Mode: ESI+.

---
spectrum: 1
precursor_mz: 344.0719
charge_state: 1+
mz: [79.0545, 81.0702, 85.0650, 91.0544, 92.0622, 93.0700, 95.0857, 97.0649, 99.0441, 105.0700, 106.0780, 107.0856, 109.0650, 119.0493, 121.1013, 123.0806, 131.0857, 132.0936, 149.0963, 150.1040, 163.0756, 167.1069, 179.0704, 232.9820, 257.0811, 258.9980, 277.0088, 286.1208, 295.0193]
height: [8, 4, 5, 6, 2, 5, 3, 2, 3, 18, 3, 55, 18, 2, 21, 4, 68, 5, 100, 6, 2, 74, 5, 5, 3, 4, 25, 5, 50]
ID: Fragments with one fitting formula: 131.0857 C10H11+, 121.1013 C9H13+, 109.0650 C7H9O+, 107.0856 C8H11+, 105.0700 C8H9+, 91.0544 C7H7+, 79.0545 C6H7+. Ranked ion formulas (unconfirmed): C15H19ClNO4S+, score 0.13. Observed at 8.2 min.

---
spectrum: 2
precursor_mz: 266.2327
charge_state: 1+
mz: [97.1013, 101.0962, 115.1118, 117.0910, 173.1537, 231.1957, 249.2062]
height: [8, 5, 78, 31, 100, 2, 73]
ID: [M+NH4]+ of C13H28O4, probably Tri(propylene glycol) butyl ether, CCCCOCC(C)OCC(C)OCC(C)O. Class: Organooxygen compounds. (p = 0.71). Observed at 8.2 min.
Peaks:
  249.2062: C13H29O4+
  173.1537: C10H21O2+ (*C(C)COC(C)COCCCC)
  117.0910: C6H13O2+ (*CC(C)OCC(C)O)
  115.1118: C7H15O+ (*C(C)COCCCC)
  101.0962: C6H13O+
  97.1013: C7H13+
Structure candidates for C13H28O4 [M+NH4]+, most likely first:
  0.71 Tri(propylene glycol) butyl ether, CCCCOCC(C)OCC(C)OCC(C)O
  0.08 3-[3-(3-butoxypropoxy)propoxy]propan-1-ol, CCCCOCCCOCCCOCCCO
  0.21 not listed

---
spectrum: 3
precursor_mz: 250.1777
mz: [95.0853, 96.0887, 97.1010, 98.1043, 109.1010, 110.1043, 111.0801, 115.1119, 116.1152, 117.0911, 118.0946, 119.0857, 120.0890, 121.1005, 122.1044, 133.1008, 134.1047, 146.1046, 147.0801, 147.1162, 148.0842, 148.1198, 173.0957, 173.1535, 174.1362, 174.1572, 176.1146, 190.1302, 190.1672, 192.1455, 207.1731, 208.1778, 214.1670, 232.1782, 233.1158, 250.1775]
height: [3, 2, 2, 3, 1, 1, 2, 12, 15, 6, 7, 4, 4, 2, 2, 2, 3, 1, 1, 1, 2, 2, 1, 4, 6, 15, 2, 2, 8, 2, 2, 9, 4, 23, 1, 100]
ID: The ion is C13H25NNaO2+. Another ion of the same compound would help confirm this. Observed at 8.3 min.

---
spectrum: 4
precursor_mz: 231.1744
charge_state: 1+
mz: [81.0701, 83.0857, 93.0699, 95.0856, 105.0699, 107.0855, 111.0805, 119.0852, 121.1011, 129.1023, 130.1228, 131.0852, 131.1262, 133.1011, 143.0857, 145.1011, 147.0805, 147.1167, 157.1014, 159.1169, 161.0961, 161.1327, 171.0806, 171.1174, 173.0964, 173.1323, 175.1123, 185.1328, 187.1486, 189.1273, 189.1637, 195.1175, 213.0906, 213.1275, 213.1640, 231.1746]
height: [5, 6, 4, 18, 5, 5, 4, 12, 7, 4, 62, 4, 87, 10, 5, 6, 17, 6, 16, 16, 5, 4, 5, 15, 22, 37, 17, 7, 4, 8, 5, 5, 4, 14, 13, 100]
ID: The ion is C16H23O+. (p = 0.98). Observed at 8.3 min.
Peaks:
  231.1746: C16H23O+ precursor
  213.1640: C16H21+
  189.1637: C14H21+
  189.1273: C13H17O+
  187.1486: C14H19+
  185.1328: C14H17+
  175.1123: C12H15O+
  173.1323: C13H17+
  173.0964: C12H13O+
  171.1174: C13H15+
  161.1327: C12H17+
  161.0961: C11H13O+
  159.1169: C12H15+
  157.1014: C12H13+
  147.1167: C11H15+
  147.0805: C10H11O+
  145.1011: C11H13+
  143.0857: C11H11+
  133.1011: C10H13+
  131.0852: C10H11+
  121.1011: C9H13+
  119.0852: C9H11+
  111.0805: C7H11O+
  107.0855: C8H11+
  105.0699: C8H9+
  95.0856: C7H11+
  93.0699: C7H9+
  83.0857: C6H11+
  81.0701: C6H9+

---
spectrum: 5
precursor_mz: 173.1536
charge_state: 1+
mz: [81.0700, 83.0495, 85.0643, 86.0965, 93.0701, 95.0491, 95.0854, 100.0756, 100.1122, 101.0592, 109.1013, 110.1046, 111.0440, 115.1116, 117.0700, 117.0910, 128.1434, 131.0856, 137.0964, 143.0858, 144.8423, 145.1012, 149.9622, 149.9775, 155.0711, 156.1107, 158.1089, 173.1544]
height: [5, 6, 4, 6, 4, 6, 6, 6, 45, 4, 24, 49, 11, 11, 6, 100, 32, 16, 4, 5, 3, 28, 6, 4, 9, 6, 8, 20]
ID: Likely formula C10H20O2 ([M+H]+, ion C10H21O2+). Observed at 8.2 min.

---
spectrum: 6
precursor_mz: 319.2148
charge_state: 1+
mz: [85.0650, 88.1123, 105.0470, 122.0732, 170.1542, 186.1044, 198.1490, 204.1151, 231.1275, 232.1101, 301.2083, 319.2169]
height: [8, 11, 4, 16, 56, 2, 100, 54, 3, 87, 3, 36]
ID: Fragments with one fitting formula: 170.1542 C10H20NO+, 88.1123 C5H14N+, 85.0650 C5H9O+. Observed at 8.2 min.

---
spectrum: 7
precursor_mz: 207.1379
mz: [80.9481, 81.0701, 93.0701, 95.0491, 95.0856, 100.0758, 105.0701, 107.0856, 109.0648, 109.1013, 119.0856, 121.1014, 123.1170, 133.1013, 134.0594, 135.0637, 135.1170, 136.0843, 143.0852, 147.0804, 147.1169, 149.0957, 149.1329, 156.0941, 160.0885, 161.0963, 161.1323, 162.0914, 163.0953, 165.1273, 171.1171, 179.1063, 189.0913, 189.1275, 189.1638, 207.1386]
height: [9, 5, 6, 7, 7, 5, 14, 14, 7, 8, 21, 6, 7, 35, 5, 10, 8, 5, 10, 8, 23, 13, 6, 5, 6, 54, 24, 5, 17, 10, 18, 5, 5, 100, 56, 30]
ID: Likely formula C13H18O2 ([M+H]+, ion C13H19O2+). (p = 0.85). Observed at 8.2 min.
Peaks:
  207.1386: C13H19O2+ precursor
  189.1275: C13H17O+
  179.1063: C11H15O2+
  171.1171: C13H15+
  165.1273: C11H17O+
  161.1323: C12H17+
  161.0963: C11H13O+
  149.1329: C11H17+
  149.0957: C10H13O+
  147.1169: C11H15+
  147.0804: C10H11O+
  143.0852: C11H11+
  135.1170: C10H15+
  133.1013: C10H13+
  123.1170: C9H15+
  121.1014: C9H13+
  119.0856: C9H11+
  109.1013: C8H13+
  109.0648: C7H9O+
  107.0856: C8H11+
  105.0701: C8H9+
  95.0856: C7H11+
  95.0491: C6H7O+
  93.0701: C7H9+
  81.0701: C6H9+

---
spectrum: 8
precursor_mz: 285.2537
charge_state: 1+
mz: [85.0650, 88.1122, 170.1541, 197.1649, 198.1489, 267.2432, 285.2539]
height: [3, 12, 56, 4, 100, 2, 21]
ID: Tentatively N,N'-dipentylhexanediamide, CCCCCNC(=O)CCCCC(=O)NCCCCC (C16H32N2O2, [M+H]+). Class: Fatty Acyls. (p = 0.59). Observed at 8.2 min.
Peaks:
  285.2539: C16H33N2O2+ precursor
  198.1489: C11H20NO2+
  197.1649: C11H21N2O+
  170.1541: C10H20NO+
  88.1122: C5H14N+
Structure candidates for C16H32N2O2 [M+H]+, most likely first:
  0.59 N,N'-dipentylhexanediamide, CCCCCNC(=O)CCCCC(=O)NCCCCC
  0.06 N,N'-bis(3-methylbutyl)hexanediamide, CC(C)CCNC(=O)CCCCC(=O)NCCC(C)C
  0.35 not listed

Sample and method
Source given for the study: environmental samples
Mass spectrometer: Q Exactive
Sample: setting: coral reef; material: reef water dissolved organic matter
Study: Moorea2021 Diel PearlJam Recharge
Tags: Coral reefs, DOM
